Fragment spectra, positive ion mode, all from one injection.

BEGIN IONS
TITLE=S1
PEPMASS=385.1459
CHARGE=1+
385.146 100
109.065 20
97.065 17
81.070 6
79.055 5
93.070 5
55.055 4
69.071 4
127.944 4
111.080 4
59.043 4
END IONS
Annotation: Likely formula C16H26O9 ([M+Na]+, ion C16H26NaO9+). Likely class: Carboxylic acids and derivatives. This ion alone may not settle the call. tR 2.5 min.
Peak assignments: 55.055: C4H7+; 69.071: C5H9+; 79.055: C6H7+; 81.070: C6H9+; 93.070: C7H9+; 97.065: C6H9O+; 109.065: C7H9O+; 111.080: C7H11O+; 385.146: C16H26NaO9+ (precursor)

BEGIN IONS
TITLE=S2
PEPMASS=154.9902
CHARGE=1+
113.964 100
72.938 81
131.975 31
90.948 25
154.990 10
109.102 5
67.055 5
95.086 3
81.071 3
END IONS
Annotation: Likely inorganic or metal-containing ion. tR 2.4 min.

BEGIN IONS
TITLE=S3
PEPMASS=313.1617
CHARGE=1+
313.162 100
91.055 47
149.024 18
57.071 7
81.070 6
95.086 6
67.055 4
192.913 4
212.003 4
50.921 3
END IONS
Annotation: Small ions: 95.086 C7H11+, 91.055 C7H7+, 81.070 C6H9+, 67.055 C5H7+. Commonly read as 91.055 (benzyl or tropylium), though other structures fit. Candidate ion formulas, none certain: C14H26NaO6+ (score 0.17, explains 68%). tR 2.4 min.

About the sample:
Acquired on: Q Exactive Plus
Study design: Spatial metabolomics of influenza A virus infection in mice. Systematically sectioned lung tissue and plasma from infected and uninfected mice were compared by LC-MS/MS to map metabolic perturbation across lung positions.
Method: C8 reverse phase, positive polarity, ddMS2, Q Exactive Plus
Run type: blank
Title: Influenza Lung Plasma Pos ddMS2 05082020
